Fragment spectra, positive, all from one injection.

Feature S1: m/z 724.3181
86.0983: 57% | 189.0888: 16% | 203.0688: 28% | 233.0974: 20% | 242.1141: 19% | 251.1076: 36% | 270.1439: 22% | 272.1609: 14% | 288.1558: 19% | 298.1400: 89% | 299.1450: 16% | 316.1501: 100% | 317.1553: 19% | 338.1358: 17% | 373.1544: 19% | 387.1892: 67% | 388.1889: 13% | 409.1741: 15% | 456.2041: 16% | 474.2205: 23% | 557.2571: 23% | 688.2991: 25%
Mass differences fit 2 H2O to 688.2991. Fragment formulas: 688.2991 C35H46NO13+, 557.2571 C34H37O7+, 474.2205 C18H36NO13+, 387.1892 C15H31O11+, 251.1076 C17H15O2+, 233.0974 C17H13O+. Tentative composition C35H50NO15+. Observed at 3.3 min.

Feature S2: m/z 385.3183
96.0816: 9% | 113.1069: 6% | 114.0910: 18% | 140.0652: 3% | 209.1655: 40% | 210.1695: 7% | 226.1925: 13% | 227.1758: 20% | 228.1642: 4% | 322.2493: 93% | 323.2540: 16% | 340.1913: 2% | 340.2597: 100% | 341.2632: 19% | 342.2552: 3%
Mass differences fit C2H7N to 340.2597. Fragments with one fitting formula: 113.1069 C6H13N2+, 96.0816 C6H10N+. Tentative formulas, best first: C20H41N4O3+ (71% of fragment height). Observed at 3.2 min.

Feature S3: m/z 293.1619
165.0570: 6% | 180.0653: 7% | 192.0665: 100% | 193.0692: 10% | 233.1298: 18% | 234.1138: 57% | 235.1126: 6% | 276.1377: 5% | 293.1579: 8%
Assigned ions: 234.1138 C13H16NO3+, 233.1298 C13H17N2O2+, 192.0665 C10H10NO3+. Tentative composition C14H21N4O3+. (p = 0.65). Observed at 3.3 min.

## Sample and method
Source given for the study: food metagenome
Acquired on: maXis
Method: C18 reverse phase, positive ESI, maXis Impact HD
Material: food
Extract: ethanol-water
Data set: GFOP - Food - Plate1-26;28
Accession: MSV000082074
